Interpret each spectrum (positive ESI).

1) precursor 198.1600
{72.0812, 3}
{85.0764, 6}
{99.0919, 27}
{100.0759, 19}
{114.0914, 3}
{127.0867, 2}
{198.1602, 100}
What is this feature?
Best ion formula, uncertain: C10H20N3O+. (p = 0.70). tR 2.8 min.
Annotated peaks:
- m/z 72.0812 C4H10N+
- m/z 85.0764 C4H9N2+
- m/z 99.0919 C5H11N2+
- m/z 100.0759 C5H10NO+
- m/z 114.0914 C6H12NO+
- m/z 127.0867 C6H11N2O+
- m/z 198.1602 C10H20N3O+ precursor

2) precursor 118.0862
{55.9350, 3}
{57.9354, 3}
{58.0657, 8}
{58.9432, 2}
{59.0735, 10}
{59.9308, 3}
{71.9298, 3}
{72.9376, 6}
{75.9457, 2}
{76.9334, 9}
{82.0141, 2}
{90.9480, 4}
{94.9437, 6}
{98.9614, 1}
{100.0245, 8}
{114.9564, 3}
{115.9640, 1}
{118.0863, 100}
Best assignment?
Ion formula C5H12NO2+; adduct and structure open. tR 2.8 min.

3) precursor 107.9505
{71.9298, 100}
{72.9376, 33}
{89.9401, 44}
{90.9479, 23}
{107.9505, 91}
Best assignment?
Reads as inorganic or metal-containing ion. (p = 0.80). tR 2.6 min.

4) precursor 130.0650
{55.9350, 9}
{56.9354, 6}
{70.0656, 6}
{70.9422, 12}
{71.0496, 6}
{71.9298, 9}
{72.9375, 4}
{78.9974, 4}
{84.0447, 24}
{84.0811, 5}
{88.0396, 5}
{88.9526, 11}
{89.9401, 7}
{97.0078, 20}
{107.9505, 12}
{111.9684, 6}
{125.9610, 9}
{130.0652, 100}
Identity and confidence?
Best ion formula, uncertain: C9H8N+. tR 3.0 min.

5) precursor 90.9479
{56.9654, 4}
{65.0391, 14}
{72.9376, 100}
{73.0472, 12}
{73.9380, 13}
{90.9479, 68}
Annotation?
Mass differences fit H2O to 72.9376. tR 2.7 min.

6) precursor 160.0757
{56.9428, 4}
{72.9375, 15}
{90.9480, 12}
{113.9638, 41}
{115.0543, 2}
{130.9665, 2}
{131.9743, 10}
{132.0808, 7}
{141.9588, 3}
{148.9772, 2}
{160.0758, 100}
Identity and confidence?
Best ion formula, uncertain: C10H10NO+. Possibly formed in the source. tR 2.4 min.

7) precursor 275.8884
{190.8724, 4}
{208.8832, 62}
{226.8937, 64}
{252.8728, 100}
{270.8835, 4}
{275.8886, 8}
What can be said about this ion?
Reads as inorganic or metal-containing ion. (p = 0.80). tR 2.5 min.

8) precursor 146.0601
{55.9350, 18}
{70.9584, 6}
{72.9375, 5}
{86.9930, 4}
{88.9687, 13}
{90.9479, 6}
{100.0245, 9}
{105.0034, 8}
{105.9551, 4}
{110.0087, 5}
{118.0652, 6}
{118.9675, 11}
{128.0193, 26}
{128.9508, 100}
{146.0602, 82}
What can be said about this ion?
Best ion formula, uncertain: C9H8NO+. Some main peaks are unassigned, so the spectrum may be mixed. tR 2.4 min.

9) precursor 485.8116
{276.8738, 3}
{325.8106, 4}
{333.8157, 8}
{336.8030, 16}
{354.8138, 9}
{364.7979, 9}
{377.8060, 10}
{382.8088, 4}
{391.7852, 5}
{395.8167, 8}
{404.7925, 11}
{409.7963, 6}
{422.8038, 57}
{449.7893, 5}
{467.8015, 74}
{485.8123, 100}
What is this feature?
Reads as inorganic or metal-containing ion. (p = 0.80). tR 2.6 min.

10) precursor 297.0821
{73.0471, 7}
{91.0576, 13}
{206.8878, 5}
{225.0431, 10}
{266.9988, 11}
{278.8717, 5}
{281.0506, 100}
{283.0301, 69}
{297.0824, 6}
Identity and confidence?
Probably not a sample metabolite as such: iron adduct ion, FeC10H25O4S+. (p = 0.68). tR 2.4 min.

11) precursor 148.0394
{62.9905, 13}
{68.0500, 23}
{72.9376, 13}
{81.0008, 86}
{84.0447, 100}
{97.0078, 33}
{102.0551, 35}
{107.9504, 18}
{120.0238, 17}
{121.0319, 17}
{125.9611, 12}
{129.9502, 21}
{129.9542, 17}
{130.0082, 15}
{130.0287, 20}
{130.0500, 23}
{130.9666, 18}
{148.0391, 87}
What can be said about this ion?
Ion C8H6NO2+, likely [M+H]+ of C8H5NO2; structure open. tR 2.5 min.

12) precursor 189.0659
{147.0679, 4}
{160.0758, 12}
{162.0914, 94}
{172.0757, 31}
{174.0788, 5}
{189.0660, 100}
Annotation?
Best ion formula, uncertain: C10H9N2O2+. This ion alone may not settle the call. tR 2.5 min.

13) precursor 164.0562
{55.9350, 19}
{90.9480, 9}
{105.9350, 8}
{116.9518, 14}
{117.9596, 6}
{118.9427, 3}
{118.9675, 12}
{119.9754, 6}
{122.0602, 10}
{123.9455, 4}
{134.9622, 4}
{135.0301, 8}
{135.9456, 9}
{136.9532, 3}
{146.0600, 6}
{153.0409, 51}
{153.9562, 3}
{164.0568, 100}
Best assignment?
By mass alone: 135.0301 C5H3N4O+, 122.0602 C7H8NO+. tR 2.9 min.

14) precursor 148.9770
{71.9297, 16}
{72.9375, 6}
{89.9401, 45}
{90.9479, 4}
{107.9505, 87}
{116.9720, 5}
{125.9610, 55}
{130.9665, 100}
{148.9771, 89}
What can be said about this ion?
Reads as inorganic or metal-containing ion. (p = 0.80). tR 2.5 min.

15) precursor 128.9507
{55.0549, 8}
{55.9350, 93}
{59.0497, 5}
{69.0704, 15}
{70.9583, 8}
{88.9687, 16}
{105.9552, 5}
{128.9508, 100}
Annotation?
Reads as inorganic or metal-containing ion. (p = 0.80). tR 2.7 min.

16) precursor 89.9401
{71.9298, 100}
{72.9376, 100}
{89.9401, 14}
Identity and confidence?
Reads as inorganic or metal-containing ion. (p = 0.80). tR 2.4 min.

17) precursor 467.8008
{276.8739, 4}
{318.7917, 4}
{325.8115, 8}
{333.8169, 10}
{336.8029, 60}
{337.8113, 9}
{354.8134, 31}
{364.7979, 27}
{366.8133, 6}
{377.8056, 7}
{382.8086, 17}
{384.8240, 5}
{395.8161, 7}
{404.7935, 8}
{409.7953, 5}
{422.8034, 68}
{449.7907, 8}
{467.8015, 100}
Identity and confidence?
Reads as inorganic or metal-containing ion. (p = 0.80). tR 2.6 min.

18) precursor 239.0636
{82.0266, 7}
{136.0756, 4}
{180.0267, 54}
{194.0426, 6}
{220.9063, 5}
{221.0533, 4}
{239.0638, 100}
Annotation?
Ion C8H12N2NaO5+, likely [M+Na]+ of C8H12N2O5; structure open. (p = 0.72). tR 2.7 min.
Annotated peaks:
- m/z 82.0266 C2H5NNaO+
- m/z 180.0267 C6H7NNaO4+
- m/z 194.0426 C7H9NNaO4+
- m/z 221.0533 C8H10N2NaO4+
- m/z 239.0638 C8H12N2NaO5+ precursor

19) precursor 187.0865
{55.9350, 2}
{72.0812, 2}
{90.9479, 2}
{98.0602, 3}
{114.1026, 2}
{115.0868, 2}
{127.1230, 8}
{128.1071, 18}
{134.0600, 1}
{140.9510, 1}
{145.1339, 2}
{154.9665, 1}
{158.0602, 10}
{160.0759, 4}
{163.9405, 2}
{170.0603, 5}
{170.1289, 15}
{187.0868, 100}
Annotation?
Best ion formula, uncertain: C11H11N2O+. tR 2.9 min.

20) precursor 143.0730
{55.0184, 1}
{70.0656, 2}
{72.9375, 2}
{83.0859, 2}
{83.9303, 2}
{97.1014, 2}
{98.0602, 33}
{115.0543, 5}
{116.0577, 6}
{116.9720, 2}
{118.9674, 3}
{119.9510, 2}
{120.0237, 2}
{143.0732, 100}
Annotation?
By mass alone: 115.0543 C9H7+. tR 2.9 min.

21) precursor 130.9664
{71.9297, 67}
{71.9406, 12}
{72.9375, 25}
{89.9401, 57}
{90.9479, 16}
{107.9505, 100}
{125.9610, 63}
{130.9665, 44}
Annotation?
Reads as inorganic or metal-containing ion. (p = 0.80). tR 2.7 min.

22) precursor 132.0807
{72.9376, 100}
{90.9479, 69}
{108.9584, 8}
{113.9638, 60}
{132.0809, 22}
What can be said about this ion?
Best ion formula, uncertain: C9H10N+. Some main peaks are unassigned, so the spectrum may be mixed. tR 2.9 min.

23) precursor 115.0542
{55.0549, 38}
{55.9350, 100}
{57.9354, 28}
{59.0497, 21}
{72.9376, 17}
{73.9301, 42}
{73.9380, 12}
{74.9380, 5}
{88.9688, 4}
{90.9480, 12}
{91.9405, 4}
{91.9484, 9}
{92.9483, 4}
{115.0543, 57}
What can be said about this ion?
Ion formula C9H7+; adduct and structure open. This ion alone may not settle the call. Some main peaks are unassigned, so the spectrum may be mixed. tR 2.9 min.

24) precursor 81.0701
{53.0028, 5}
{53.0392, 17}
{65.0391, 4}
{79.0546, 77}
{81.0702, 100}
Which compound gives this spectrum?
Ion formula C6H9+; adduct and structure open. tR 2.6 min.

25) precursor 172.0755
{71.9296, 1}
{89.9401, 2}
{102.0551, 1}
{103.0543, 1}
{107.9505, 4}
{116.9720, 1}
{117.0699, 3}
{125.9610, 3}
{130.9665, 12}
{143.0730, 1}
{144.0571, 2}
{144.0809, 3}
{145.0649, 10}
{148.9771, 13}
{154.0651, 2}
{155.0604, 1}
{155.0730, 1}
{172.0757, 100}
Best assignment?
Best ion formula, uncertain: C11H10NO+. The call may need more than this one scan. tR 2.8 min.

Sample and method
Sample origin: Caenorhabditis elegans
Mass spectrometer: Q Exactive HF
Sample: method: positive mode, MS2 top10; genotype: wild type; material: worm body (endo-metabolome); strain: N2 (wild type)
Title: Serotonin biosynthesis and metabolism in C. elegans
